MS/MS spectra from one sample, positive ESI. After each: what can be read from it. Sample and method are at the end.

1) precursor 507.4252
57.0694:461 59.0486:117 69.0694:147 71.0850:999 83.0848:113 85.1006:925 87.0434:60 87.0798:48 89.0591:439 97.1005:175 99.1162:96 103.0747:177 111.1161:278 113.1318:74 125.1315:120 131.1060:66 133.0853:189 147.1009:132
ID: Best ion formula, uncertain: C28H59O7+. (p = 0.81). Retention time: 10.8 min.
Peaks:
  147.1009 C7H15O3+
  131.1060 C7H15O2+
  125.1315 C9H17+
  113.1318 C8H17+
  111.1161 C8H15+
  103.0747 C5H11O2+
  99.1162 C7H15+
  97.1005 C7H13+
  87.0798 C5H11O+
  87.0434 C4H7O2+
  85.1006 C6H13+
  83.0848 C6H11+
  71.0850 C5H11+
  69.0694 C5H9+
  59.0486 C3H7O+
  57.0694 C4H9+

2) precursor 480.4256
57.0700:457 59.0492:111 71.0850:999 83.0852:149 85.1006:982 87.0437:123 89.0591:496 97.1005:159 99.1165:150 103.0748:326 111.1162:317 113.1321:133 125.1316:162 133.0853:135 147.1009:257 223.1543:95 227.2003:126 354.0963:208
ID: [M+NH4]+ of C26H54O6; a weak lead is CCCCCCCCCCCCCOCC(C)OCC(C)OCC(C)OCCOCCO or something close to it. (p = 0.51). Retention time: 10.9 min.
Peaks:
  227.2003 C14H27O2+
  147.1009 C7H15O3+
  125.1316 C9H17+
  113.1321 C8H17+
  111.1162 C8H15+
  103.0748 C5H11O2+
  99.1165 C7H15+
  97.1005 C7H13+
  87.0437 C4H7O2+
  85.1006 C6H13+
  83.0852 C6H11+
  71.0850 C5H11+
  59.0492 C3H7O+
  57.0700 C4H9+
Ranked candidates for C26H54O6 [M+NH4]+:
  35% CCCCCCCCCCCCCOCC(C)OCC(C)OCC(C)OCCOCCO
  5% CCCCCCCCCCCCCCOCC(C)OCC(C)OCCOCCOCCO
  60% none of these

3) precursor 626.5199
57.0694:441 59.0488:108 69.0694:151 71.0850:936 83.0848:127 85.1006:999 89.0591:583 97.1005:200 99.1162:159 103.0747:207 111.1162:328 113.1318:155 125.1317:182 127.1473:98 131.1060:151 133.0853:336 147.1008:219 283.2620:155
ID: [M+NH4]+ of C33H68O9; a weak lead is CCCCCCCCCCCCCCOCC(C)OCC(C)OCC(C)OCCOCCOCCOCCOCCO or something close to it. (p = 0.52). Retention time: 10.9 min.
Peaks:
  283.2620 C18H35O2+
  147.1008 C7H15O3+
  131.1060 C7H15O2+
  127.1473 C9H19+
  125.1317 C9H17+
  113.1318 C8H17+
  111.1162 C8H15+
  103.0747 C5H11O2+
  99.1162 C7H15+
  97.1005 C7H13+
  85.1006 C6H13+
  83.0848 C6H11+
  71.0850 C5H11+
  69.0694 C5H9+
  59.0488 C3H7O+
  57.0694 C4H9+
Ranked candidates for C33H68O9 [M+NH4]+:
  22% CCCCCCCCCCCCCOCC(C)OCC(C)OCC(C)OCC(C)OCCOCCOCCOCCO
  7% CCCCCCCCCCCCCCOCC(C)OCC(C)OCC(C)OCCOCCOCCOCCOCCO
  4% CCCCCCCCCCCCOCC(C)OCC(C)OCC(C)OCC(C)OCC(C)OCCOCCOCCO
  67% none of these

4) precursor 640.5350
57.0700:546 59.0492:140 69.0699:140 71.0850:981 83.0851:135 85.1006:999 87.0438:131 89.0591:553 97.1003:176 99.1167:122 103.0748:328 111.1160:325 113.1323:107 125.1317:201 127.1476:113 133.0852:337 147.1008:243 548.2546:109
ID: C34H74NO9+; most likely C34H70O9 as [M+NH4]+. No structure assigned. (p = 0.94). Retention time: 11.1 min.
Peaks:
  147.1008 C7H15O3+
  127.1476 C9H19+
  125.1317 C9H17+
  113.1323 C8H17+
  111.1160 C8H15+
  103.0748 C5H11O2+
  99.1167 C7H15+
  97.1003 C7H13+
  87.0438 C4H7O2+
  85.1006 C6H13+
  83.0851 C6H11+
  71.0850 C5H11+
  69.0699 C5H9+
  59.0492 C3H7O+
  57.0700 C4H9+
Ranked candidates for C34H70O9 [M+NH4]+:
  22% CCCCCCCCCCCCCOCC(C)OCC(C)OCC(C)OCC(C)OCC(C)OCCOCCOCCO
  6% CCCCCCCCCCCCOCC(C)OCC(C)OCC(C)OCC(C)OCC(C)OCC(C)OCCOCCO
  4% CCCCCCCCCCCCCCOCC(C)OCC(C)OCC(C)OCC(C)OCCOCCOCCOCCO
  68% none of these

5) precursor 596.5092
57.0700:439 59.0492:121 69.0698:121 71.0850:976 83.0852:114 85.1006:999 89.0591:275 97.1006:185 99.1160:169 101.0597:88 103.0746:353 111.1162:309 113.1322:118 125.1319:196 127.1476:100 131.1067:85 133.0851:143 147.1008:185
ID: [M+NH4]+ of C32H66O8; a weak lead is CCCCCCCCCCCCCOCC(C)OCC(C)OCC(C)OCC(C)OCC(C)OCCOCCO or something close to it. Class: Organooxygen compounds. (p = 0.52). Retention time: 11.1 min.
Peaks:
  147.1008 C7H15O3+
  131.1067 C7H15O2+
  127.1476 C9H19+
  125.1319 C9H17+
  113.1322 C8H17+
  111.1162 C8H15+
  103.0746 C5H11O2+
  101.0597 C5H9O2+
  99.1160 C7H15+
  97.1006 C7H13+
  85.1006 C6H13+
  83.0852 C6H11+
  71.0850 C5H11+
  69.0698 C5H9+
  59.0492 C3H7O+
  57.0700 C4H9+
Ranked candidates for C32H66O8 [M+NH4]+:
  25% CCCCCCCCCCCCCOCC(C)OCC(C)OCC(C)OCC(C)OCC(C)OCCOCCO
  3% CCCCCCCCCCCCCCOCC(C)OCC(C)OCC(C)OCC(C)OCCOCCOCCO
  72% none of these

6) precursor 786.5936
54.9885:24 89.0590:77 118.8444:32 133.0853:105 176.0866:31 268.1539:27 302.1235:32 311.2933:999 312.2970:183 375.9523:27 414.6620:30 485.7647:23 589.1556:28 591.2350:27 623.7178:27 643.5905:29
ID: Fragments with one fitting formula: 133.0853 C6H13O3+, 89.0590 C4H9O2+. Retention time: 11.2 min.

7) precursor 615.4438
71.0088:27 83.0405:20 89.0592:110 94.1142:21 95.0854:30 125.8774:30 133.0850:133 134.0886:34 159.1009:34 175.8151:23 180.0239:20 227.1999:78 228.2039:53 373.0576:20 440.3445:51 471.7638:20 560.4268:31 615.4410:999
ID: C32H64NaO9+; most likely C32H64O9 as [M+Na]+. No structure assigned. This ion alone may not settle the call. (p = 0.79). Retention time: 11.2 min.
Peaks:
  615.4410 C32H64NaO9+ (precursor)
  227.1999 C14H27O2+
  159.1009 C8H15O3+
  95.0854 C7H11+

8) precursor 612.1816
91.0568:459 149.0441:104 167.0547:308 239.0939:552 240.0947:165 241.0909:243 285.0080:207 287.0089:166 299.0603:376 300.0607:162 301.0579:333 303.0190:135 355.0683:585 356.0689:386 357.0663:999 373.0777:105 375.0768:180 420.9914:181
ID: Fragments with one fitting formula: 149.0441 C5H9O5+. Retention time: 13.7 min.

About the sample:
Source given for the study: environmental samples
MS platform: LTQ Orbitrap Elite
Study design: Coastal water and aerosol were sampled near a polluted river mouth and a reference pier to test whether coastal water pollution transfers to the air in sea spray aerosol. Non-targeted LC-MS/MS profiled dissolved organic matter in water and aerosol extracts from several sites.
Sample metadata: latitude and longitude as deposited: 32.58 N, 117.13 W; site: Imperial Beach; setting: surf zone; extract: PPL solid-phase extraction; method: LC-MS/MS positive mode, LTQ Orbitrap Elite; material: seawater or river water
Dataset: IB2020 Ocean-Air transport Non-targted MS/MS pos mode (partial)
